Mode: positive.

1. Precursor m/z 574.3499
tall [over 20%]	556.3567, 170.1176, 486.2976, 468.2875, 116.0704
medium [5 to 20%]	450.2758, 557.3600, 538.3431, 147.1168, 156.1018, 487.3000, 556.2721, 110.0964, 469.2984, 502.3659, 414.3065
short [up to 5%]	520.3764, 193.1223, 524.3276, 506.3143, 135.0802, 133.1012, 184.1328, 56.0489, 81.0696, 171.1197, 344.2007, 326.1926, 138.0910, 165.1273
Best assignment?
Small ions: 170.1176 C9H16NO2+, 156.1018 C8H14NO2+, 147.1168 C11H15+, 116.0704 C5H10NO2+, 110.0964 C7H12N+. No confident formula. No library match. RT = 721 s

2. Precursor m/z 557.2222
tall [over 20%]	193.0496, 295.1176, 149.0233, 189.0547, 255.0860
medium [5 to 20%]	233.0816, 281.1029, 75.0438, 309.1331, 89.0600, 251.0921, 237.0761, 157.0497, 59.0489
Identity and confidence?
Likely formula C26H36O13 ([M+H]+, ion C26H37O13+). This ion alone may not settle the call. RT = 726 s.
Peaks:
- 309.1331 = C16H21O6+
- 295.1176 = C15H19O6+
- 281.1029 = C14H17O6+
- 255.0860 = C12H15O6+
- 251.0921 = C13H15O5+
- 237.0761 = C12H13O5+
- 233.0816 = C13H13O4+
- 193.0496 = C10H9O4+
- 189.0547 = C11H9O3+
- 157.0497 = C7H9O4+
- 149.0233 = C8H5O3+
- 89.0600 = C4H9O2+
- 75.0438 = C3H7O2+
- 59.0489 = C3H7O+

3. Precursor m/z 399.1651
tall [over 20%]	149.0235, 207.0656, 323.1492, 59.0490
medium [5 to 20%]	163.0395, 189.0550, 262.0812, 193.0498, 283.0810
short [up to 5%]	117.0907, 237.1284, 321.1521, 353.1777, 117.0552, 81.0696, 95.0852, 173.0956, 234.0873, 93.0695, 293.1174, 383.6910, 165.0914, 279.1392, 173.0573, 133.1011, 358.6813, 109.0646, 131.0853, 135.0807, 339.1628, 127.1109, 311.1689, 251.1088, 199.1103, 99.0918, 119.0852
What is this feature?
Ion formula probably C19H27O9+. RT = 749 s.
Peaks:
- 323.1492 = C17H23O6+ loss of C2H4O3
- 283.0810 = C13H15O7+
- 207.0656 = C11H11O4+
- 193.0498 = C10H9O4+
- 189.0550 = C11H9O3+
- 163.0395 = C9H7O3+
- 149.0235 = C8H5O3+
- 117.0907 = C6H13O2+
- 59.0490 = C3H7O+

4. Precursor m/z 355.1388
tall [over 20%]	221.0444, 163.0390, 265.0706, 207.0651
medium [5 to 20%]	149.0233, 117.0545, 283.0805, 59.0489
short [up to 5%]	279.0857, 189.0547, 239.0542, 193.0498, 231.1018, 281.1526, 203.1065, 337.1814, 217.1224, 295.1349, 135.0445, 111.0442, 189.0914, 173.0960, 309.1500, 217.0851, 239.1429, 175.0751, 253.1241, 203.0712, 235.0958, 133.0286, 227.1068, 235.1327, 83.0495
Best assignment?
Likely formula C17H22O8 ([M+H]+, ion C17H23O8+). Likely class: Benzene and substituted derivatives. RT = 753 s.
Peaks:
- 283.0805 = C13H15O7+ loss of C4H8O
- 279.0857 = C14H15O6+ loss of C3H8O2
- 265.0706 = C13H13O6+ loss of C4H10O2
- 221.0444 = C11H9O5+
- 207.0651 = C11H11O4+
- 163.0390 = C9H7O3+
- 149.0233 = C8H5O3+
- 117.0545 = C5H9O3+
- 59.0489 = C3H7O+

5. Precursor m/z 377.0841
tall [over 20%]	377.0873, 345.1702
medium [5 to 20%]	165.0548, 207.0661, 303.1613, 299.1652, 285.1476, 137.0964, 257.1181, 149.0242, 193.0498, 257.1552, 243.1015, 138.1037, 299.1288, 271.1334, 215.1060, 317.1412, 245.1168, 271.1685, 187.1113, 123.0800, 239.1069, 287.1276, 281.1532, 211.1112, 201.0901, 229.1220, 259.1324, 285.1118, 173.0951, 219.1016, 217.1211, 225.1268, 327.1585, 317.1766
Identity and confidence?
Small ions: 137.0964 C9H13O+, 123.0800 C8H11O+. No confident formula. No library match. RT = 754 s

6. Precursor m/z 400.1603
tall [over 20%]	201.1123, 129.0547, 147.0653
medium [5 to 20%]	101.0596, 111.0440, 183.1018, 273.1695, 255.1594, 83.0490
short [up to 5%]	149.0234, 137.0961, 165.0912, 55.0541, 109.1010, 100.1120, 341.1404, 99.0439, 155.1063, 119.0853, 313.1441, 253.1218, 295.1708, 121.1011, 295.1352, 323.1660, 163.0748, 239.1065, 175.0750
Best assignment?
Ion formula probably C18H26NO9+. RT = 759 s.
Peaks:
- 255.1594 = C14H23O4+
- 201.1123 = C10H17O4+
- 183.1018 = C10H15O3+
- 149.0234 = C8H5O3+
- 147.0653 = C6H11O4+
- 129.0547 = C6H9O3+
- 111.0440 = C6H7O2+
- 101.0596 = C5H9O2+
- 83.0490 = C5H7O+

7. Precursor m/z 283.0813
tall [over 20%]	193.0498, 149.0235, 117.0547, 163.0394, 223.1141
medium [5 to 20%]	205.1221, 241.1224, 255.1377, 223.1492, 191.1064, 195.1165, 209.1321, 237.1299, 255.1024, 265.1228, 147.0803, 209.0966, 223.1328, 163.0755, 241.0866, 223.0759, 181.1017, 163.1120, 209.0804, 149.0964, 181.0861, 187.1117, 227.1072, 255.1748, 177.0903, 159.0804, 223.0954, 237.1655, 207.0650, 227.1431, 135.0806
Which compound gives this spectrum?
Likely formula C13H14O7 ([M+H]+, ion C13H15O7+). Likely class: Benzene and substituted derivatives. RT = 764 s.
Peaks:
- 209.0804 = C11H13O4+ loss of C2H2O3
- 207.0650 = C11H11O4+ loss of C2H4O3
- 193.0498 = C10H9O4+ loss of C3H6O3
- 181.0861 = C10H13O3+
- 177.0903 = C11H13O2+
- 163.0755 = C10H11O2+
- 163.0394 = C9H7O3+
- 159.0804 = C11H11O+
- 149.0964 = C10H13O+
- 149.0235 = C8H5O3+
- 147.0803 = C10H11O+
- 135.0806 = C9H11O+
- 117.0547 = C5H9O3+

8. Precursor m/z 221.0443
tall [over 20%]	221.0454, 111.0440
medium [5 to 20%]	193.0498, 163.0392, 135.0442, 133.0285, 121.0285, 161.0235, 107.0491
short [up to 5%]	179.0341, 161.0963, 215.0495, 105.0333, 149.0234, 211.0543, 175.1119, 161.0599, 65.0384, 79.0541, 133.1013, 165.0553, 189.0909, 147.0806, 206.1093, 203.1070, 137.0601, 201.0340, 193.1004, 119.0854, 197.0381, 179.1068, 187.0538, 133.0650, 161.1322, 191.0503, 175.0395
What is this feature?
Ion formula C11H9O5+; adduct and structure open. RT = 770 s.
Peaks:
- 221.0454 = C11H9O5+ (precursor)
- 193.0498 = C10H9O4+ loss of CO
- 179.0341 = C9H7O4+ loss of C2H2O
- 165.0553 = C9H9O3+ loss of C2O2
- 163.0392 = C9H7O3+ loss of C2H2O2
- 161.0235 = C9H5O3+ loss of C2H4O2
- 149.0234 = C8H5O3+ loss of C3H4O2
- 137.0601 = C8H9O2+ loss of C3O3
- 135.0442 = C8H7O2+ loss of C3H2O3
- 133.0285 = C8H5O2+ loss of C3H4O3
- 121.0285 = C7H5O2+
- 107.0491 = C7H7O+
- 105.0333 = C7H5O+
- 65.0384 = C5H5+

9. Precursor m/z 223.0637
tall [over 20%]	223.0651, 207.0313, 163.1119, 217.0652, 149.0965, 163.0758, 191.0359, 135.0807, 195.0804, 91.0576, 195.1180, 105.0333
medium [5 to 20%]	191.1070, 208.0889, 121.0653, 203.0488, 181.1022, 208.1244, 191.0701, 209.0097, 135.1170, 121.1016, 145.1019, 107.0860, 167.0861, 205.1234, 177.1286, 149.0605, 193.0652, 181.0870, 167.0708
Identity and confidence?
Small ions: 135.0807 C9H11O+. No confident formula. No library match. RT = 773 s

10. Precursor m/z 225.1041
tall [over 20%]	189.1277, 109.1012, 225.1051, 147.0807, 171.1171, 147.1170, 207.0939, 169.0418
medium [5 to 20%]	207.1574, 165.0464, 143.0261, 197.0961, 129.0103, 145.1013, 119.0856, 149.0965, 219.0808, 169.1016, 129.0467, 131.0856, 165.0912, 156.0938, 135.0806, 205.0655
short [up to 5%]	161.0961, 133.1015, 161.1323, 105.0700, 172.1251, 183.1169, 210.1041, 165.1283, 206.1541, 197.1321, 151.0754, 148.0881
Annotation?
Likely formula C13H17ClO ([M+H]+, ion C13H18ClO+). RT = 778 s.
Peaks:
- 225.1051 = C13H18ClO+ (precursor)
- 207.0939 = C13H16Cl+ loss of H2O
- 189.1277 = C13H17O+ loss of HCl
- 171.1171 = C13H15+ loss of H3ClO
- 169.0418 = C9H10ClO+ loss of C4H8
- 165.1283 = C11H17O+ loss of C2HCl
- 165.0464 = C10H10Cl+ loss of C3H8O
- 161.1323 = C12H17+ loss of CHClO
- 161.0961 = C11H13O+ loss of C2H5Cl
- 149.0965 = C10H13O+ loss of C3H5Cl
- 147.1170 = C11H15+ loss of C2H3ClO
- 147.0807 = C10H11O+ loss of C3H7Cl
- 145.1013 = C11H13+ loss of C2H5ClO
- 143.0261 = C7H8ClO+ loss of C6H10
- 135.0806 = C9H11O+ loss of C4H7Cl
- 133.1015 = C10H13+ loss of C3H5ClO
- 131.0856 = C10H11+ loss of C3H7ClO
- 129.0467 = C7H10Cl+ loss of C6H8O
- 129.0103 = C6H6ClO+ loss of C7H12
- 119.0856 = C9H11+
- 109.1012 = C8H13+
- 105.0700 = C8H9+

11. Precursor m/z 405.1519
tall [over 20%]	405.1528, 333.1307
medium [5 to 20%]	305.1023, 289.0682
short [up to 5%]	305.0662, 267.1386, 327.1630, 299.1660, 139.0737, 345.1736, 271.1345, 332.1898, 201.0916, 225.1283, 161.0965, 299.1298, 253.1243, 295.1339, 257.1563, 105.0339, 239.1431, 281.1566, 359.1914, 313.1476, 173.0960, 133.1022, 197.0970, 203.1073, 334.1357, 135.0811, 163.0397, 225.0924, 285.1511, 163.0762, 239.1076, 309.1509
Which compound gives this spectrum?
Likely formula C19H26O8 ([M+Na]+, ion C19H26NaO8+). RT = 787 s.
Peaks:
- 405.1528 = C19H26NaO8+ (precursor)
- 333.1307 = C16H22NaO6+ loss of C3H4O2
- 305.1023 = C16H17O6+
- 289.0682 = C13H14NaO6+
- 267.1386 = C18H19O2+
- 239.1431 = C17H19O+
- 225.1283 = C16H17O+
- 203.1073 = C13H15O2+
- 201.0916 = C13H13O2+
- 197.0970 = C14H13O+
- 173.0960 = C12H13O+
- 163.0762 = C10H11O2+
- 163.0397 = C9H7O3+
- 161.0965 = C11H13O+
- 139.0737 = C6H12NaO2+
- 135.0811 = C9H11O+
- 105.0339 = C7H5O+

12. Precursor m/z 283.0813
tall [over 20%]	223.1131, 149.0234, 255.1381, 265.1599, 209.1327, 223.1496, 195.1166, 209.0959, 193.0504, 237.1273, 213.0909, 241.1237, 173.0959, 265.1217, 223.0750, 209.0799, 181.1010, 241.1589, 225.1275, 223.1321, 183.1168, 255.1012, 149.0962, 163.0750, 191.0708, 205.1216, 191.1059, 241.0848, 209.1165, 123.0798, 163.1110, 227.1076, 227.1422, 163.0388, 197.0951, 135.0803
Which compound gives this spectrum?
Ion formula C13H15O7+; adduct and structure open. This scan alone may not settle the call. RT = 792 s

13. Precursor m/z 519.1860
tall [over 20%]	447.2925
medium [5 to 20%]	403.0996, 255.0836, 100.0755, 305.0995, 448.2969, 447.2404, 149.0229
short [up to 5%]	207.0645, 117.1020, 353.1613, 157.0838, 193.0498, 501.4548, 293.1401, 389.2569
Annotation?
Ion formula probably C26H31O11+. This ion alone may not settle the call. Some main peaks are unassigned, so the spectrum may be mixed. RT = 796 s

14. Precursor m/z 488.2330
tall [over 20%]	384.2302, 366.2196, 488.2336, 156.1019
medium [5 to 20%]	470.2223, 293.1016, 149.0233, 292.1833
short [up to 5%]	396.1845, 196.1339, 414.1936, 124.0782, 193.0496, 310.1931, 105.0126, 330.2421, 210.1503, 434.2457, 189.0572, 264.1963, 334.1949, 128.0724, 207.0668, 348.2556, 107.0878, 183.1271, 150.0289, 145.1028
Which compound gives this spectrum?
Losses from the precursor: H2O to 470.2223. Small ions: 156.1019 C8H14NO2+. No confident formula. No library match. RT = 806 s

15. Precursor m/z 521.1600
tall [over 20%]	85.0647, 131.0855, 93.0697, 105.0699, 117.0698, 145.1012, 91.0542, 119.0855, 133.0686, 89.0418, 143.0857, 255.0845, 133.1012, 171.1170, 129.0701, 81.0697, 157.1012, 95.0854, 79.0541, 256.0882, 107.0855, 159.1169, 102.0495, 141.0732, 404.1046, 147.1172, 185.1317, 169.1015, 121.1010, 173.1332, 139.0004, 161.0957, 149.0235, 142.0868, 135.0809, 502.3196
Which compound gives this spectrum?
Small ions: 171.1170 C13H15+, 169.1015 C13H13+, 161.0957 C11H13O+, 159.1169 C12H15+, 157.1012 C12H13+, 147.1172 C11H15+, 145.1012 C11H13+, 143.0857 C11H11+, 133.1012 C10H13+, 131.0855 C10H11+, 129.0701 C10H9+, 121.1010 C9H13+, 119.0855 C9H11+, 117.0698 C9H9+, 107.0855 C8H11+, 105.0699 C8H9+, 95.0854 C7H11+, 93.0697 C7H9+, 91.0542 C7H7+, 85.0647 C5H9O+, 81.0697 C6H9+, 79.0541 C6H7+. Commonly read as 91.0542 (benzyl or tropylium), though other structures fit. No confident formula. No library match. RT = 825 s

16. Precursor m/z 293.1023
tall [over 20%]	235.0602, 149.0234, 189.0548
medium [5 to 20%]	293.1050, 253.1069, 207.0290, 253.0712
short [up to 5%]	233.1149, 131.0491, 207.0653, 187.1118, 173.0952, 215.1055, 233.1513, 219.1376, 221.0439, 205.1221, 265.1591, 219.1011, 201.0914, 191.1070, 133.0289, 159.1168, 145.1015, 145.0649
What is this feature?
Likely formula C15H16O6 ([M+H]+, ion C15H17O6+). RT = 826 s.
Peaks:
- 293.1050 = C15H17O6+ (precursor)
- 253.0712 = C12H13O6+ loss of C3H4
- 235.0602 = C12H11O5+ loss of C3H6O
- 207.0290 = C10H7O5+ loss of C5H10O
- 189.0548 = C11H9O3+
- 149.0234 = C8H5O3+

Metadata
Source given for the study: environmental samples
Instrument: Q Exactive
Study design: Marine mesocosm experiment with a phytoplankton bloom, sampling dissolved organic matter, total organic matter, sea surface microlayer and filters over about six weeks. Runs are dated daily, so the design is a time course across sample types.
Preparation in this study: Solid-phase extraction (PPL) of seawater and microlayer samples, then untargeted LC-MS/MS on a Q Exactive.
Setting: seaspray mesocosm
Material: total organic matter
Extract: solid-phase extraction (PPL)
Title: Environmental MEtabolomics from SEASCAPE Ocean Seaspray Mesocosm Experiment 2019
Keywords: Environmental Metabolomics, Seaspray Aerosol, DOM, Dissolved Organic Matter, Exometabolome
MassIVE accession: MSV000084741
